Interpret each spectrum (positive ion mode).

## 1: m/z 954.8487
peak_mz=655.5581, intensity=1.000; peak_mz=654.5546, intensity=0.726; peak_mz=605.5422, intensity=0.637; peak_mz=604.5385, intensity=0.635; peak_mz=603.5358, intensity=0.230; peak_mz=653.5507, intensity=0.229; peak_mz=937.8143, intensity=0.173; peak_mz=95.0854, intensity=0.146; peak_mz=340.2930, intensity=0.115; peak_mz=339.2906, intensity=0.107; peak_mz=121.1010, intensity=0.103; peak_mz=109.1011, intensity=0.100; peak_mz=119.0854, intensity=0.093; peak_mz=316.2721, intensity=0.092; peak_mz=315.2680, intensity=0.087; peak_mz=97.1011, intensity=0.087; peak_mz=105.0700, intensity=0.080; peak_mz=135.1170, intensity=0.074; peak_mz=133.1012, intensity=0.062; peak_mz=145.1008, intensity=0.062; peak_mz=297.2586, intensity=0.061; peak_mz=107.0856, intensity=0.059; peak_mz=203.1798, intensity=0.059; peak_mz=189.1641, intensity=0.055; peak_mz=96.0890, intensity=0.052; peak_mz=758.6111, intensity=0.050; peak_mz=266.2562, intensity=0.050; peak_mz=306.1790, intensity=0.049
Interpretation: Composition C61H112NO6+; not identified further. RT 12.7 min. Energy setting: 35.

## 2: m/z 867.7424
peak_mz=867.7407, intensity=1.000, label=C54H100NaO6+ (precursor); peak_mz=585.4860, intensity=0.027; peak_mz=563.5035, intensity=0.021, label=C36H67O4+; peak_mz=625.5167, intensity=0.012, label=C39H70NaO4+; peak_mz=611.5009, intensity=0.011, label=C38H68NaO4+; peak_mz=95.0853, intensity=0.010, label=C7H11+; peak_mz=603.5328, intensity=0.009; peak_mz=589.5183, intensity=0.009; peak_mz=599.5013, intensity=0.006; peak_mz=577.5176, intensity=0.006; peak_mz=597.4840, intensity=0.005, label=C37H66NaO4+
Interpretation: Ion formula probably C54H100NaO6+. RT 12.7 min. Energy setting: 35.

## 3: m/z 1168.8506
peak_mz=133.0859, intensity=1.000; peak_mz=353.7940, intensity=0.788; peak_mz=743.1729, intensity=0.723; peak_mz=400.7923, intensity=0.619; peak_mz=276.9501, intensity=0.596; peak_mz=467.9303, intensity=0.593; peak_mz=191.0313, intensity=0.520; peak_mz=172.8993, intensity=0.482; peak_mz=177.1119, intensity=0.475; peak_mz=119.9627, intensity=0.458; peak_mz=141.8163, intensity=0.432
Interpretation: Ion formula probably C58H122NO21+. A better scan would help confirm this. Some main peaks are unassigned, so the spectrum may be mixed. RT 12.7 min. Energy setting: 35.

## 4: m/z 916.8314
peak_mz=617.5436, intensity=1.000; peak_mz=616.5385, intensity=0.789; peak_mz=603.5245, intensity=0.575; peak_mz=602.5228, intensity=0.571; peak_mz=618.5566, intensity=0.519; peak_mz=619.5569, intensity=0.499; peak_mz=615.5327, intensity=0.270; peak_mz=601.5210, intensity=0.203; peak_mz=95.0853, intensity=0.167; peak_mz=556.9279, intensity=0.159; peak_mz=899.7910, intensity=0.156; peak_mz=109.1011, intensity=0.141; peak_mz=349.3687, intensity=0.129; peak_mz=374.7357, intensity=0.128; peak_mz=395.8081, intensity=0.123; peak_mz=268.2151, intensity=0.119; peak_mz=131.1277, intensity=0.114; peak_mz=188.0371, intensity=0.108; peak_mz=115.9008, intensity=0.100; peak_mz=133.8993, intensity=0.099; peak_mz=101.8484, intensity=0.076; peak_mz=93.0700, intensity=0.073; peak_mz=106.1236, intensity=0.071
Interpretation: Composition C58H110NO6+; not identified further. RT 12.7 min. Energy setting: 35.

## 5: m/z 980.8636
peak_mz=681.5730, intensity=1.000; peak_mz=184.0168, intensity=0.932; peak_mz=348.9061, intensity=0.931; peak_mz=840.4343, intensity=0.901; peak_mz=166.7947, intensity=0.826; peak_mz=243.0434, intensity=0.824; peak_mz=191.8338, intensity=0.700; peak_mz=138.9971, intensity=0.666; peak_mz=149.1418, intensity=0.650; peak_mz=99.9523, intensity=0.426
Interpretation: Ion formula probably C63H114NO6+. Some main peaks are unassigned, so the spectrum may be mixed. RT 12.7 min. Energy setting: 35.

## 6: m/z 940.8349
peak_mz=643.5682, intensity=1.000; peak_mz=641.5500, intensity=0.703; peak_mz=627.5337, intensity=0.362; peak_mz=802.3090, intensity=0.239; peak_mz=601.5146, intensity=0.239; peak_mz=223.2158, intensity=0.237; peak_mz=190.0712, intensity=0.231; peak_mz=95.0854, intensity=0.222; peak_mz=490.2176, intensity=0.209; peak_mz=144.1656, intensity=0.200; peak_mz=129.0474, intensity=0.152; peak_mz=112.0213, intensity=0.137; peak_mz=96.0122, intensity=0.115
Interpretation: Composition C60H110NO6+; not identified further. RT 12.7 min. Energy setting: 35.

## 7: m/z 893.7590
peak_mz=893.7572, intensity=1.000, label=C56H102NaO6+ (precursor); peak_mz=611.5015, intensity=0.022; peak_mz=613.5183, intensity=0.017; peak_mz=589.5192, intensity=0.015, label=C38H69O4+; peak_mz=623.5018, intensity=0.013, label=C39H68NaO4+; peak_mz=591.5349, intensity=0.012, label=C38H71O4+; peak_mz=601.5186, intensity=0.012; peak_mz=95.0853, intensity=0.008, label=C7H11+; peak_mz=625.5157, intensity=0.006, label=C39H70NaO4+; peak_mz=109.1012, intensity=0.006, label=C8H13+; peak_mz=121.1009, intensity=0.006, label=C9H13+
Interpretation: Ion formula probably C56H102NaO6+. RT 12.7 min. Energy setting: 35.

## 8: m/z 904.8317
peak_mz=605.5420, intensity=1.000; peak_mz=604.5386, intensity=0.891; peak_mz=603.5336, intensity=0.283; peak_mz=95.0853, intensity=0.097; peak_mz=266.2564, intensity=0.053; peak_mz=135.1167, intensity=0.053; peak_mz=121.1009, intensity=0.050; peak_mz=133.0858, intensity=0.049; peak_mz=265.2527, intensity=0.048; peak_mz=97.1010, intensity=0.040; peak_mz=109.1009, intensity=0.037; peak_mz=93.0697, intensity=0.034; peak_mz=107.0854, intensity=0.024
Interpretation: Composition C57H110NO6+; not identified further. A better scan would help confirm this. RT 12.8 min. Energy setting: 35.

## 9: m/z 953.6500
peak_mz=652.5397, intensity=1.000; peak_mz=654.5547, intensity=0.958; peak_mz=606.5544, intensity=0.938; peak_mz=605.5505, intensity=0.452, label=C39H73O4+; peak_mz=632.5704, intensity=0.417; peak_mz=653.5521, intensity=0.359, label=C43H73O4+; peak_mz=651.5345, intensity=0.284; peak_mz=313.2533, intensity=0.260, label=C22H33O+; peak_mz=95.0854, intensity=0.233, label=C7H11+; peak_mz=131.0856, intensity=0.219, label=C10H11+; peak_mz=631.5654, intensity=0.219, label=C41H75O4+; peak_mz=604.5388, intensity=0.214; peak_mz=121.1013, intensity=0.165, label=C9H13+; peak_mz=109.1011, intensity=0.153, label=C8H13+; peak_mz=341.3061, intensity=0.140, label=C21H41O3+; peak_mz=105.0699, intensity=0.133, label=C8H9+; peak_mz=340.2950, intensity=0.130; peak_mz=936.8057, intensity=0.126; peak_mz=119.0855, intensity=0.126, label=C9H11+; peak_mz=97.1012, intensity=0.123, label=C7H13+; peak_mz=265.2520, intensity=0.113, label=C18H33O+; peak_mz=626.5225, intensity=0.106; peak_mz=758.1526, intensity=0.105; peak_mz=857.1499, intensity=0.105; peak_mz=133.1011, intensity=0.104, label=C10H13+; peak_mz=107.0853, intensity=0.101, label=C8H11+; peak_mz=145.1014, intensity=0.100, label=C11H13+; peak_mz=932.7286, intensity=0.093
Interpretation: Likely the lipid PI 44:4 (C53H95O13P, [M+H-H2O]+). A better scan would help confirm this. (p = 0.71). RT 12.8 min. Energy setting: 35.

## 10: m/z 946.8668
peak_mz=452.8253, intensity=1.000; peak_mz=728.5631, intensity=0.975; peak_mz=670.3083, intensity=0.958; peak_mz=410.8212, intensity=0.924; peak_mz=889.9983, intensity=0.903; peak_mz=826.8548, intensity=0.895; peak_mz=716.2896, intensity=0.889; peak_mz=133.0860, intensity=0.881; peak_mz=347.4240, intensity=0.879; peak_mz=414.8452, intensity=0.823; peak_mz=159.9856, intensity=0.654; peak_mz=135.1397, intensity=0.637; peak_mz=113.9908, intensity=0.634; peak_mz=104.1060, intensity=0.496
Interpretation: Ion formula probably C60H114NO6+. The selected precursor is its M+2 isotope peak. RT 12.8 min. Energy setting: 35.

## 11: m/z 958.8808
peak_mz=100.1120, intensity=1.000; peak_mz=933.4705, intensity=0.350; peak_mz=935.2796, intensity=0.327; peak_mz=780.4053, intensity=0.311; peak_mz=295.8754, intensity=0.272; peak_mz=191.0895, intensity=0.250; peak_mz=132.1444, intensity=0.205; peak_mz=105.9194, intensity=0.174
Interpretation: Ion formula probably C61H116NO6+. Some main peaks are unassigned, so the spectrum may be mixed. RT 12.8 min. Energy setting: 35.

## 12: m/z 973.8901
peak_mz=115.1228, intensity=1.000, label=C6H15N2+; peak_mz=116.1069, intensity=0.996, label=C6H14NO+; peak_mz=677.3596, intensity=0.367; peak_mz=683.2985, intensity=0.351; peak_mz=880.7416, intensity=0.339; peak_mz=119.9306, intensity=0.226; peak_mz=116.0820, intensity=0.224; peak_mz=101.8999, intensity=0.176
Interpretation: Ion formula probably C61H117N2O6+. This ion alone may not settle the call. (p = 0.75). RT 12.9 min. Energy setting: 35.

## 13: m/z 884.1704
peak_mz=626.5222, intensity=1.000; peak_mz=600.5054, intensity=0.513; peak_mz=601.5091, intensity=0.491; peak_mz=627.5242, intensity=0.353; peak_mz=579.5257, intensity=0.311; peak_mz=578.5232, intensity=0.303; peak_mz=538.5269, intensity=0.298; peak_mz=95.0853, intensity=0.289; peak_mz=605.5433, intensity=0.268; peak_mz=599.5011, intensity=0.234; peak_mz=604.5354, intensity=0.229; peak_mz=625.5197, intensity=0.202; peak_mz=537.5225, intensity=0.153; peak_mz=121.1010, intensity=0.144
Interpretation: By mass alone: 121.1010 C9H13+, 95.0853 C7H11+. No formula scored well. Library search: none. The spectrum may be mixed. RT 12.9 min. Energy setting: 35.

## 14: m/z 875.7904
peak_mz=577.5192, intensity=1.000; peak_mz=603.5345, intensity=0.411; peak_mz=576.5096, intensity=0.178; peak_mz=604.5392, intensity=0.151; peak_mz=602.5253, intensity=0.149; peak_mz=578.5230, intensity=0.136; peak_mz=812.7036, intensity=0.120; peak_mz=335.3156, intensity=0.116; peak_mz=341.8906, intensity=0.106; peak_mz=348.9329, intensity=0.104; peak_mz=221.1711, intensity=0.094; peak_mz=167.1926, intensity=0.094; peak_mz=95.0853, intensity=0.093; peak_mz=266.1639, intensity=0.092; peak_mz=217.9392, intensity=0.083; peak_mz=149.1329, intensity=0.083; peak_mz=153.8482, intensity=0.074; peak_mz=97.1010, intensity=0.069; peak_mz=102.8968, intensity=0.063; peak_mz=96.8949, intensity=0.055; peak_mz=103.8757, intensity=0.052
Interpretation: Ion formula probably C55H104NO6+. RT 12.9 min. Energy setting: 35.

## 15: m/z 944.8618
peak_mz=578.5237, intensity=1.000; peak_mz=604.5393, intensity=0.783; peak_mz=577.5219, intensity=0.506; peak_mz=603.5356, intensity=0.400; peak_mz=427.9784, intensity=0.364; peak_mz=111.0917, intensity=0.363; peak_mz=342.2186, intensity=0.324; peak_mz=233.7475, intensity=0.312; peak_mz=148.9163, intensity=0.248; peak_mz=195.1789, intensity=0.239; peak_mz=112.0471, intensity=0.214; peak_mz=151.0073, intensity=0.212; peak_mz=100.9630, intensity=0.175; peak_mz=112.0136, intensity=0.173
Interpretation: Composition C60H114NO6+; not identified further. RT 12.9 min. Energy setting: 35.

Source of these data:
Organism: Homo sapiens
Instrument: Obitrap ID-X Tribrid
Material: tibial bone
Decomposition stage: Fresh
Method: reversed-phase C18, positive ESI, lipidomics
Time: 2-10 days (fresh, pre-placement)
Clinical group: deceased body donor
Dataset: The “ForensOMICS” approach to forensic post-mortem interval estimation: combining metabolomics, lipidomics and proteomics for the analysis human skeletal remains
